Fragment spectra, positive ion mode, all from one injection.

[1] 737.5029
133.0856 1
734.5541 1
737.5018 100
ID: Ion formula probably C36H74NaO13+. A better scan would help confirm this. Observed at 6.4 min.

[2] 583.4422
85.1014 10 C6H13+
87.0440 3
89.0598 79 C4H9O2+
90.0631 5
99.1170 5 C7H15+
113.1325 5 C8H17+
117.0910 9 C6H13O2+
131.0696 4 C6H11O3+
133.0856 79 C6H13O3+
134.0883 5
161.1156 4
169.1945 9 C12H25+
175.0978 4
177.1118 52 C8H17O4+
178.1150 4
213.2223 13
221.1381 25 C10H21O5+
222.1416 3
257.2471 32 C16H33O2+
258.2491 5
265.1646 10 C12H25O6+
283.1763 4
301.2748 25
302.2772 6
309.1893 6
311.1969 3
327.2011 4 C14H31O8+
345.2978 3
353.2181 3 C16H33O8+
371.2278 3
397.2493 2
415.2530 26 C18H39O10+
416.2574 5
495.3883 4 C26H55O8+
539.4214 6
583.4416 100 C30H63O10+ precursor
ID: [M+H]+ of C30H62O10; a weak lead is Polidocanol, CCCCCCCCCCCCOCCOCCOCCOCCOCCOCCOCCOCCOCCO or something close to it. Estimated probability 0.58. Observed at 6.4 min.
Possible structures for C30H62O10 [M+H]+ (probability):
Polidocanol, CCCCCCCCCCCCOCCOCCOCCOCCOCCOCCOCCOCCOCCO, p=0.58
not listed, p=0.42

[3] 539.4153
85.1014 13 C6H13+
87.0435 3
89.0596 93 C4H9O2+
90.0635 4
97.1011 3
99.1165 8 C7H15+
111.1171 3
113.1329 7 C8H17+
117.0904 8 C6H13O2+
127.1476 5 C9H19+
131.0690 3
133.0855 96 C6H13O3+
134.0887 5
135.1011 3
161.1200 3
169.1953 15 C12H25+
177.1115 65 C8H17O4+
178.1155 6
213.2217 15 C14H29O+
221.1371 20
257.2471 35 C16H33O2+
258.2538 7
265.1643 7 C12H25O6+
283.1754 4
289.1830 4
289.6860 2
301.2735 19 C18H37O3+
302.2788 6
309.1895 3
327.2028 5
371.2264 31 C16H35O9+
372.2290 5
407.3380 3
451.3636 4 C24H51O7+
495.3883 5 C26H55O8+
539.4158 100 C28H59O9+ precursor
ID: [M+H]+ of C28H58O9; a weak lead is Octaethylene glycol monododecyl ether, CCCCCCCCCCCCOCCOCCOCCOCCOCCOCCOCCOCCO or something close to it. Likely class: Organooxygen compounds. Estimated probability 0.51. Observed at 6.4 min.
Possible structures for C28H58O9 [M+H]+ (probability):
Octaethylene glycol monododecyl ether, CCCCCCCCCCCCOCCOCCOCCOCCOCCOCCOCCOCCO, p=0.51
not listed, p=0.49

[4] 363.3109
83.0857 1
85.1012 15 C6H13+
86.1035 1
87.0435 1
89.0598 98
90.0629 3
97.1015 3
99.1173 8 C7H15+
107.0702 10 C4H11O3+
111.1175 1
113.0699 1
113.1324 5 C8H17+
117.0920 1
127.1489 3
133.0859 64
134.0884 4
151.0964 8 C6H15O4+
169.1946 9 C12H25+
177.1124 21
178.1154 1
195.1225 96 C8H19O5+
196.1271 6
213.2216 6 C14H29O+
257.2472 9 C16H33O2+
258.2521 1
275.2574 2
301.2736 3
319.2860 2
363.3105 100 C20H43O5+ precursor
ID: [M+H]+ of C20H42O5; a weak lead is 3,6,9,12-Tetraoxatetracosan-1-ol, CCCCCCCCCCCCOCCOCCOCCOCCO or something close to it. Likely class: Organooxygen compounds. Estimated probability 0.58. Observed at 6.5 min.
Possible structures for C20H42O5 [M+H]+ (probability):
3,6,9,12-Tetraoxatetracosan-1-ol, CCCCCCCCCCCCOCCOCCOCCOCCO, p=0.41
not listed, p=0.59

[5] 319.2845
85.1015 14 C6H13+
89.0597 80
90.0653 4
99.1169 12 C7H15+
100.1163 1
107.0710 5 C4H11O3+
108.0691 1
109.1013 1
111.1178 2
113.1314 6 C8H17+
127.1492 6
133.0866 29
134.0244 1
145.0178 2
151.0965 100 C6H15O4+
152.0981 7
153.1075 1
161.0686 1
169.1938 5
183.0774 1
189.0440 2
205.0912 5
207.0585 2
213.1869 1
213.2244 6
225.0669 1
231.2264 1
233.0686 5
251.1163 1
257.2510 3
258.2423 2
274.1681 1
277.0941 3
296.1962 1
317.2399 2
319.2837 23 C18H39O4+ precursor
ID: [M+H]+ of C18H38O4; a weak lead is Triethylene Glycol Monododecyl Ether, CCCCCCCCCCCCOCCOCCOCCO or something close to it. Estimated probability 0.69. Observed at 6.5 min.
Possible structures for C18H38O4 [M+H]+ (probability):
Triethylene Glycol Monododecyl Ether, CCCCCCCCCCCCOCCOCCOCCO, p=0.69
not listed, p=0.31

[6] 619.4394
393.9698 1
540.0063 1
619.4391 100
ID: Ion formula probably C31H64NaO10+. This ion alone may not settle the call. Observed at 6.5 min.

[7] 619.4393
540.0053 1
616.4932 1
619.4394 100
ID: Ion formula probably C31H64NaO10+. This ion alone may not settle the call. Observed at 6.5 min.

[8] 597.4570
85.1010 15 C6H13+
87.0445 5 C4H7O2+
89.0600 59 C4H9O2+
90.0610 3
99.1168 11 C7H15+
113.1322 7 C8H17+
117.0902 7 C6H13O2+
127.1472 5 C9H19+
133.0858 84 C6H13O3+
134.0887 6
141.1604 2
161.1151 3
175.0961 3
177.1116 53 C8H17O4+
178.1165 6
183.2106 15 C13H27+
219.1217 3
221.1390 20 C10H21O5+
222.1416 3
227.2362 6 C15H31O+
239.1454 3
265.1639 13 C12H25O6+
271.2641 13 C17H35O2+
309.1905 6 C14H29O7+
315.2898 14 C19H39O3+
316.2905 6
327.1999 5
353.2163 4 C16H33O8+
371.2275 6 C16H35O9+
397.2413 2
415.2538 53 C18H39O10+
416.2573 10
417.2632 3
509.4026 4
553.4316 4 C29H61O9+
597.4579 100 C31H65O10+ precursor
ID: Ion C31H65O10+, likely [M+H]+ of C31H64O10; structure open. Estimated probability 0.85. Observed at 6.5 min.
Possible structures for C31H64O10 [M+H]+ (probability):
CCCCCCCCCCCCCOCCOCCOCCOCCOCCOCCOCCOCCOCCO, p=0.35
CCCCCCCCCCC(C)COCCOCCOCCOCCOCCOCCOCCOCCOCCO, p=0.04
CC(C)CCCCCCCCCCOCCOCCOCCOCCOCCOCCOCCOCCOCCO, p=0.04
CCCCCCCC(CCCCC)OCCOCCOCCOCCOCCOCCOCCOCCOCCO, p=0.03
not listed, p=0.54

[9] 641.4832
85.1010 7 C6H13+
87.0450 4 C4H7O2+
89.0595 57 C4H9O2+
99.1166 6 C7H15+
113.1316 9 C8H17+
117.0914 7 C6H13O2+
127.1472 8 C9H19+
133.0856 77 C6H13O3+
134.0899 6
161.1161 4
175.0965 3
177.1113 50 C8H17O4+
178.1127 4
183.2108 15 C13H27+
221.1385 18 C10H21O5+
223.1552 4
227.2356 4
239.1508 3
265.1636 7 C12H25O6+
271.2628 12 C17H35O2+
272.2661 4
283.1738 2
309.1902 7 C14H29O7+
315.2894 19 C19H39O3+
316.2932 3
327.2040 3
340.2183 5
353.2158 6 C16H33O8+
362.2346 4
371.2315 3
415.2491 3
459.2802 38 C20H43O11+
460.2874 10
553.4355 3
597.4568 5 C31H65O10+
641.4835 100 C33H69O11+ precursor
ID: [M+H]+ of C33H68O11; a weak lead is C13-Alcohol-10-ethoxylate, CCCCCCCCCCCCCOCCOCCOCCOCCOCCOCCOCCOCCOCCOCCO or something close to it. Likely class: Organooxygen compounds. Estimated probability 0.51. Observed at 6.5 min.
Possible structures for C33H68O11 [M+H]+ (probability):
C13-Alcohol-10-ethoxylate, CCCCCCCCCCCCCOCCOCCOCCOCCOCCOCCOCCOCCOCCOCCO, p=0.34
CC(C)CCCCCCCCCCOCCOCCOCCOCCOCCOCCOCCOCCOCCOCCO, p=0.03
not listed, p=0.63

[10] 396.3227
85.0997 4
89.0590 5
95.0858 2
99.1179 1
113.0707 32 C5H9N2O+
130.0973 27 C5H12N3O+
133.0830 1
141.0653 51 C6H9N2O2+
142.0694 2
157.0995 1
158.0634 1
158.0921 96 C6H12N3O2+
159.0943 5
177.1124 2
195.1231 9
196.1262 1
230.1482 1
239.2413 2
282.2799 4 C18H36NO+
310.3103 1
368.3300 4
377.3239 8
378.3265 2
394.2827 1
396.3228 100 C22H42N3O3+ precursor
ID: Ion formula probably C22H42N3O3+. Likely class: Carboxylic acids and derivatives. Estimated probability 0.74. Observed at 6.6 min.

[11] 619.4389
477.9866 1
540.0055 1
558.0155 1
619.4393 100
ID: Composition C31H64NaO10+; not identified further. This ion alone may not settle the call. Observed at 6.7 min.

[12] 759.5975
388.2858 12 C24H38NO3+
388.7859 5
389.2876 2
391.2934 100 C21H40N2NaO3+
392.2965 23
393.2998 3
572.4363 8
572.9384 5
573.4398 2
ID: Ion formula probably C42H80N4NaO6+. This ion alone may not settle the call. Estimated probability 0.85. Observed at 6.7 min.

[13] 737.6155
113.0711 1
114.0546 11 C5H8NO2+
131.0813 44 C5H11N2O2+
132.0836 3
369.3113 100 C21H41N2O3+
370.3144 27
371.3176 3
735.4866 2
ID: Ion formula probably C42H81N4O6+. Estimated probability 0.87. Observed at 6.7 min.

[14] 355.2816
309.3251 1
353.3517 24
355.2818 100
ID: Composition C19H40NaO4+; not identified further. This ion alone may not settle the call. Observed at 6.7 min.

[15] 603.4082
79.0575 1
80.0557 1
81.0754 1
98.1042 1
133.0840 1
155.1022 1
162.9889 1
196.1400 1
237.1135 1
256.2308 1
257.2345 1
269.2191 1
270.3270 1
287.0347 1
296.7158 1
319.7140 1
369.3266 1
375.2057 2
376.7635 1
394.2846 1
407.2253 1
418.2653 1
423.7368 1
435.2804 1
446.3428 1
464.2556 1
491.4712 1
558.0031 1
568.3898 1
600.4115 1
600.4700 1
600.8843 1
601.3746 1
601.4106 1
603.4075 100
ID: Ion formula probably C30H60NaO10+. This ion alone may not settle the call. Observed at 6.8 min.

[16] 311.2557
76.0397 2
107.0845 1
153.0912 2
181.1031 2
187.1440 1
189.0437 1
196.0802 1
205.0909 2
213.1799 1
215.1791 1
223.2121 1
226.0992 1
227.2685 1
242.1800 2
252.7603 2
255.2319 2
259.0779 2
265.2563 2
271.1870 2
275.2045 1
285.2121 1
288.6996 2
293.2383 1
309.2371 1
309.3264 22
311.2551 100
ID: Composition C17H36NaO3+; not identified further. This ion alone may not settle the call. Observed at 6.8 min.
